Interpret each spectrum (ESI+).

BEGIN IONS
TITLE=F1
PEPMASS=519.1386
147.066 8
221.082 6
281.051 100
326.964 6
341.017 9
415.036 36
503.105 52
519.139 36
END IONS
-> Reads as siloxane background ion. Estimated probability 0.95. Retention time: 562 s.

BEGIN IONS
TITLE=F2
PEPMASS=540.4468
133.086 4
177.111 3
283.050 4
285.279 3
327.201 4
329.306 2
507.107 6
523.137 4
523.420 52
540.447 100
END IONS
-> [M+NH4]+ of C28H58O8; a weak lead is CCCCCCCCCCCCCCOCCOCCOCCOCCOCCOCCOCCO or something close to it. Class: Organooxygen compounds. Estimated probability 0.61. Retention time: 563 s.
Annotated peaks: 285.279: C18H37O2+; 327.201: C14H31O8+; 523.420: C28H59O8+; 540.447: C28H62NO8+ precursor
Candidates for C28H58O8 [M+NH4]+, with the chance of each: 0.61 CCCCCCCCCCCCCCOCCOCCOCCOCCOCCOCCOCCO; 0.39 not listed

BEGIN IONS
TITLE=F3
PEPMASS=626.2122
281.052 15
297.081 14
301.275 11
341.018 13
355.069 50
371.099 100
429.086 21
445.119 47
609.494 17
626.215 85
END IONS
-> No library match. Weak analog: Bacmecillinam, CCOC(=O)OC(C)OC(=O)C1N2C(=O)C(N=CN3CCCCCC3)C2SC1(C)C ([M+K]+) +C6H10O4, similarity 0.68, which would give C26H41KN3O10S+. Formula: undetermined. Retention time: 563 s.

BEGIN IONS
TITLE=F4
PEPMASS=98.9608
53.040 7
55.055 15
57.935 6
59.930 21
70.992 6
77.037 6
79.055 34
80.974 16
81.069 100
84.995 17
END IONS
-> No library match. Formula: undetermined. Retention time: 564 s.

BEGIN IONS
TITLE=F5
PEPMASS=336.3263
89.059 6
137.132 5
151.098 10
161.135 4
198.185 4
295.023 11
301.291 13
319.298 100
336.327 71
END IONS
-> Best ion formula, uncertain: C22H42NO+. Estimated probability 0.87. Retention time: 565 s.
Annotated peaks: 137.132: C10H17+; 198.185: C12H24NO+; 301.291: C22H37+; 319.298: C22H39O+; 336.327: C22H42NO+ precursor

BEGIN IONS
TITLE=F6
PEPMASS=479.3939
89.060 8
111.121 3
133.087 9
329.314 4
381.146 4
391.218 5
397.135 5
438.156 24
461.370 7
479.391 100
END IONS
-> Best ion formula, uncertain: C26H55O7+. Retention time: 565 s.

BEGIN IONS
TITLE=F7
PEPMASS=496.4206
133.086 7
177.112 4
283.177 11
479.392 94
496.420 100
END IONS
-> [M+NH4]+ of C26H54O7; a weak lead is 3,6,9,12,15,18-Hexaoxadotriacontan-1-ol, CCCCCCCCCCCCCCOCCOCCOCCOCCOCCOCCO or something close to it. Estimated probability 0.67. Retention time: 565 s.
Annotated peaks: 479.392: C26H55O7+; 496.420: C26H58NO7+ precursor
Candidates for C26H54O7 [M+NH4]+, with the chance of each: 0.67 3,6,9,12,15,18-Hexaoxadotriacontan-1-ol, CCCCCCCCCCCCCCOCCOCCOCCOCCOCCOCCO; 0.33 not listed

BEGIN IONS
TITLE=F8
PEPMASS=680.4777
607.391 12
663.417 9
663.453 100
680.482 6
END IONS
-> [M+NH4]+ of C42H63O4P, probably Tris(2,4-di-tert-butylphenyl)phosphate, CC(C)(C)c1ccc(OP(=O)(Oc2ccc(C(C)(C)C)cc2C(C)(C)C)Oc2ccc(C(C)(C)C)cc2C(C)(C)C)c(C(C)(C)C)c1. Estimated probability 0.81. Retention time: 566 s.
Annotated peaks: 607.391: C38H56O4P+; 663.453: C42H64O4P+; 680.482: C42H67NO4P+ precursor
Candidates for C42H63O4P [M+NH4]+, with the chance of each: 0.81 Tris(2,4-di-tert-butylphenyl)phosphate, CC(C)(C)c1ccc(OP(=O)(Oc2ccc(C(C)(C)C)cc2C(C)(C)C)Oc2ccc(C(C)(C)C)cc2C(C)(C)C)c(C(C)(C)C)c1; 0.19 not listed

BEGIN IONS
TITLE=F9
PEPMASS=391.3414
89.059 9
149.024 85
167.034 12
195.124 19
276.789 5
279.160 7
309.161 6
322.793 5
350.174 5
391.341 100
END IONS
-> Best ion formula, uncertain: C22H47O5+. This spectrum alone may not be enough to confirm it. Retention time: 567 s.

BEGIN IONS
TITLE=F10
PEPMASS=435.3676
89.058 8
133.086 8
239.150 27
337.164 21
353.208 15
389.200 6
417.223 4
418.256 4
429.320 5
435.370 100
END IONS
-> [M+H]+ of C24H50O6; a weak lead is CCCCCCCCCCCCCCOCCOCCOCCOCCOCCO or something close to it. Retention time: 567 s.

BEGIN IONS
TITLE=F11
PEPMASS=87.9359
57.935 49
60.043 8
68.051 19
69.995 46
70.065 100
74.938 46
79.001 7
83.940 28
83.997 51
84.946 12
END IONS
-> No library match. Formula: undetermined. Retention time: 569 s.

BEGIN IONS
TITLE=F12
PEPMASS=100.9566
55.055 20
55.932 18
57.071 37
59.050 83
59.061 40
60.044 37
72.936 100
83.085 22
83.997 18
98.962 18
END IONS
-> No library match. Formula: undetermined. Retention time: 570 s.

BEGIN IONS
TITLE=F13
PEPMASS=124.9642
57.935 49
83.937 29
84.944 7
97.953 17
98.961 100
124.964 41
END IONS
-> Reads as inorganic or metal-containing ion. Estimated probability 0.80. Retention time: 570 s.

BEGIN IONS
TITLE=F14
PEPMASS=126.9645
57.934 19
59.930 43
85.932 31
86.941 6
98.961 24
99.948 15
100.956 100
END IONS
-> Reads as inorganic or metal-containing ion. Estimated probability 0.80. Retention time: 570 s.

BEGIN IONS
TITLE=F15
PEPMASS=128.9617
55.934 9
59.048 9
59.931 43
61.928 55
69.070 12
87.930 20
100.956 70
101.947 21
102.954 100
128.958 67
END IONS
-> Reads as inorganic or metal-containing ion. Estimated probability 0.80. Retention time: 570 s.

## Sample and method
Species: Escherichia coli
Instrument: TripleTOF 6600
Strain: W3110
Time: 24 h (stationary phase)
Data set: Multi-omics of E coli W3110 microbeMASST submission
MassIVE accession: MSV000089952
